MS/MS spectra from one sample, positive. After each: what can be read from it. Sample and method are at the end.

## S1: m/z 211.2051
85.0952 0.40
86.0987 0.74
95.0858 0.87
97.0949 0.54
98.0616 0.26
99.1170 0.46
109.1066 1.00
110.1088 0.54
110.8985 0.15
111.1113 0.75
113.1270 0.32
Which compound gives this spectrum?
Best ion formula, uncertain: C14H27O+. A better scan would help confirm this. Eluted at 7.0 min.

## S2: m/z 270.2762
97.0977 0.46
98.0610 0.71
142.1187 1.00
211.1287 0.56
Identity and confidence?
Best ion formula, uncertain: C17H36NO+. A better scan would help confirm this. Eluted at 7.4 min.

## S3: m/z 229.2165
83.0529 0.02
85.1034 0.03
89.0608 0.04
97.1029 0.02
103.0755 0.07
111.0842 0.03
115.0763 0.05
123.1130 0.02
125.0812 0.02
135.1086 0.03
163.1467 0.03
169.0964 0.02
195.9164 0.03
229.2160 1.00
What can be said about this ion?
C14H29O2+; most likely C14H28O2 as [M+H]+. No structure assigned. Eluted at 7.0 min.

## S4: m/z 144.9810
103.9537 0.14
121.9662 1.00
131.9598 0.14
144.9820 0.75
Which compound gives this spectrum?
Likely inorganic or metal-containing ion. Eluted at 7.3 min.

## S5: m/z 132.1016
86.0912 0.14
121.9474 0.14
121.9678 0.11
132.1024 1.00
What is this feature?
Ion formula C6H14NO2+; adduct and structure open. Eluted at 7.2 min.

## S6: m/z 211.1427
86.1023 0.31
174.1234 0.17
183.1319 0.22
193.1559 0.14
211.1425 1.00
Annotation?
Ion formula C11H19N2O2+; adduct and structure open. A better scan would help confirm this. Eluted at 7.7 min.

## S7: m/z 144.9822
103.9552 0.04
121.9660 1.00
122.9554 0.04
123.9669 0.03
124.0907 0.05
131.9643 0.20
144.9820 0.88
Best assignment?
Best ion formula, uncertain: C5H2N2NaS+. A better scan would help confirm this. Much of the strong signal is not assigned to this ion. Eluted at 7.5 min.

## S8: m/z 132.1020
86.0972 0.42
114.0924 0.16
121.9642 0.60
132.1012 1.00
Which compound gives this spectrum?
C6H14NO2+; most likely C6H13NO2 as [M+H]+. No structure assigned. Eluted at 7.0 min.

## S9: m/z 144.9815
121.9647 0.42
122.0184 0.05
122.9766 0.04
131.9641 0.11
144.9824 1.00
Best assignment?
Ion formula C5H2N2NaS+; adduct and structure open. A better scan would help confirm this. Eluted at 7.4 min.

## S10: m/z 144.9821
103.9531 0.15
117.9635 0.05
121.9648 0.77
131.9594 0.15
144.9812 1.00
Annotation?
Likely inorganic or metal-containing ion. Eluted at 7.4 min.

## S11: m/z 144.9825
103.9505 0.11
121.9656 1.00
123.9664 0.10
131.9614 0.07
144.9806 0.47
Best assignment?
Best ion formula, uncertain: C5H2N2NaS+. A better scan would help confirm this. Much of the strong signal is not assigned to this ion. Eluted at 7.4 min.

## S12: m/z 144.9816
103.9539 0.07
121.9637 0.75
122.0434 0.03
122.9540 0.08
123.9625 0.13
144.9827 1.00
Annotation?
Best ion formula, uncertain: C2H7ClO3P+. Eluted at 7.4 min.

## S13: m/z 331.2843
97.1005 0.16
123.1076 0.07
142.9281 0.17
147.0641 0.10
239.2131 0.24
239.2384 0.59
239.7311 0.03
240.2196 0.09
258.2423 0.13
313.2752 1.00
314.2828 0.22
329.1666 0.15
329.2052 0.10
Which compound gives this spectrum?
A weak lead: MG 16:0, C19H38O4, [M+H]+. Eluted at 7.3 min.
Annotated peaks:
  97.1005 C7H13+
  147.0641 C6H11O4+ (loss of C13H28)
  239.2384 C16H31O+ (loss of C3H8O3)
  313.2752 C19H37O3+ (loss of H2O)

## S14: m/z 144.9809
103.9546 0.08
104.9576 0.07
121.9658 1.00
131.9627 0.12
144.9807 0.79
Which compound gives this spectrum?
Likely inorganic or metal-containing ion. Eluted at 7.5 min.

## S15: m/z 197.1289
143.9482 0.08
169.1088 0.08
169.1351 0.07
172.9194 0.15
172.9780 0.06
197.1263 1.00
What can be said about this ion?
Best ion formula, uncertain: C10H17N2O2+. A better scan would help confirm this. Eluted at 7.0 min.

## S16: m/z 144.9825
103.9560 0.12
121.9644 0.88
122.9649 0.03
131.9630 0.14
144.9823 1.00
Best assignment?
Best ion formula, uncertain: C5H2N2NaS+. A better scan would help confirm this. Much of the strong signal is not assigned to this ion. Eluted at 7.5 min.

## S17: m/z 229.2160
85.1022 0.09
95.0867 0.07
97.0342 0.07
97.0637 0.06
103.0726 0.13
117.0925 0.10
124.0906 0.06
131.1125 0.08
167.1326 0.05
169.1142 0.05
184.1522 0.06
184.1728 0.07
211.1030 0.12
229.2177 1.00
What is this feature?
Best ion formula, uncertain: C14H29O2+. Eluted at 7.0 min.

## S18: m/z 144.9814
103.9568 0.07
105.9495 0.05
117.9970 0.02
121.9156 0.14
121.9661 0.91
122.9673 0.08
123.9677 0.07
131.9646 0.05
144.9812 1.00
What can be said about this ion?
Likely inorganic or metal-containing ion. Eluted at 7.6 min.

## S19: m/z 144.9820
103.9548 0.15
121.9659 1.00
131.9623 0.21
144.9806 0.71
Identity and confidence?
Probably not a sample metabolite as such: iron adduct ion, FeC3H7NO2+. Eluted at 7.4 min.

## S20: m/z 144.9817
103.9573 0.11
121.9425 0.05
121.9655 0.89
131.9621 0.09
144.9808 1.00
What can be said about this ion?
Likely inorganic or metal-containing ion. Eluted at 7.6 min.

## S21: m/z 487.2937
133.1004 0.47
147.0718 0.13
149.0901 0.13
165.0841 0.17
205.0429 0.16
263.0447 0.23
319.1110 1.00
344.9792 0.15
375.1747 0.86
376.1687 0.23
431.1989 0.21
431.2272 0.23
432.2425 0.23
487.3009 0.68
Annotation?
Tentatively CC(C)(C)c1cc2c(c(C(C)(C)C)c1)OP(=O)(O)Oc1c(cc(C(C)(C)C)cc1C(C)(C)C)C2 (C29H43O4P, [M+H]+). A better scan would help confirm this. Eluted at 7.0 min.
Structure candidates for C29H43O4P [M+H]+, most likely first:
  CC(C)(C)c1cc2c(c(C(C)(C)C)c1)OP(=O)(O)Oc1c(cc(C(C)(C)C)cc1C(C)(C)C)C2 (0.51)
  COP1(=O)Oc2c(cc(C(C)(C)C)cc2C(C)(C)C)-c2cc(C(C)(C)C)cc(C(C)(C)C)c2O1 (0.03)
  CC(C)(C)c1cc(C(C)(C)C)c2cc1Cc1cc(c(C(C)(C)C)cc1C(C)(C)C)OP(=O)(O)O2 (0.03)
  something else (0.43)
Annotated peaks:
  133.1004 C10H13+
  263.0447 C13H12O4P+
  319.1110 C17H20O4P+ (loss of C12H24)
  375.1747 C21H28O4P+ (loss of C8H16)
  487.3009 C29H44O4P+ (precursor)

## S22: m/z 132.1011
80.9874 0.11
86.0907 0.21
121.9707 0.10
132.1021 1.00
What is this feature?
Best ion formula, uncertain: C6H14NO2+. Eluted at 7.1 min.

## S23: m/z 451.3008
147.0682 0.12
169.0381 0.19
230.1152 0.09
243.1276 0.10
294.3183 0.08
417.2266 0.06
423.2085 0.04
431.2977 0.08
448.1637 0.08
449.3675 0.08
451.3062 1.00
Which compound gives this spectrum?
Best ion formula, uncertain: C24H44NaO6+. Another ion of the same compound would help confirm this. Eluted at 7.0 min.

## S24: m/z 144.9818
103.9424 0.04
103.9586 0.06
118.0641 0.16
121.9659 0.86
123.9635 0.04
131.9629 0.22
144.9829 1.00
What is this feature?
Best ion formula, uncertain: C5H2N2NaS+. A better scan would help confirm this. Much of the strong signal is not assigned to this ion. Eluted at 7.6 min.

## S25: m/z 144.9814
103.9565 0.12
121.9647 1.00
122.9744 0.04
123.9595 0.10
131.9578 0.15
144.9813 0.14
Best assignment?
Likely inorganic or metal-containing ion. Eluted at 7.5 min.

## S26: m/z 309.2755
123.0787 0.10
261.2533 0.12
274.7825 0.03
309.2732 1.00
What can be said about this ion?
Tentatively hexanal dihexyl acetal, CCCCCCOC(CCCCC)OCCCCCC (C18H38O2, [M+Na]+). Eluted at 7.7 min.
Structure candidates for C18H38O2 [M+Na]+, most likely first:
  hexanal dihexyl acetal, CCCCCCOC(CCCCC)OCCCCCC (0.51)
  something else (0.49)

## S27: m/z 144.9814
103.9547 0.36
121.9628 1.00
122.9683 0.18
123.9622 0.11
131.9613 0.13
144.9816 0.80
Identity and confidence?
Likely inorganic or metal-containing ion. Eluted at 7.4 min.

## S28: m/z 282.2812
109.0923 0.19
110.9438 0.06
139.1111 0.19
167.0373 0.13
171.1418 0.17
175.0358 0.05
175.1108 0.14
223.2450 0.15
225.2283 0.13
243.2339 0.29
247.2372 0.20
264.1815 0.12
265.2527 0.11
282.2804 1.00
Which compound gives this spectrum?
Best ion formula, uncertain: C18H36NO+. A better scan would help confirm this. Eluted at 7.4 min.

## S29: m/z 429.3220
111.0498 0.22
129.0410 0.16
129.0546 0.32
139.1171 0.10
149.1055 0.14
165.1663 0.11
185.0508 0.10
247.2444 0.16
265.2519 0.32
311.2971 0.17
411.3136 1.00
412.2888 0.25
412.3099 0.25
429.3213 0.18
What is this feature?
Best ion formula, uncertain: C24H45O6+. A better scan would help confirm this. Eluted at 7.0 min.
Annotated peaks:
  129.0546 C6H9O3+
  247.2444 C18H31+ (loss of C6H14O6)
  265.2519 C18H33O+ (loss of C6H12O5)
  311.2971 C20H39O2+ (loss of C4H6O4)
  411.3136 C24H43O5+ (loss of H2O)
  429.3213 C24H45O6+ (precursor)

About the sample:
Organism: Staphylococcus epidermidis
MS platform: maXis
Material: bacterial culture supernatant extract
Extract: methanol
Setting: healthy human skin isolate
Medium: Tryptic Soy Broth
Project: Staphylococcus healthy skin isolates
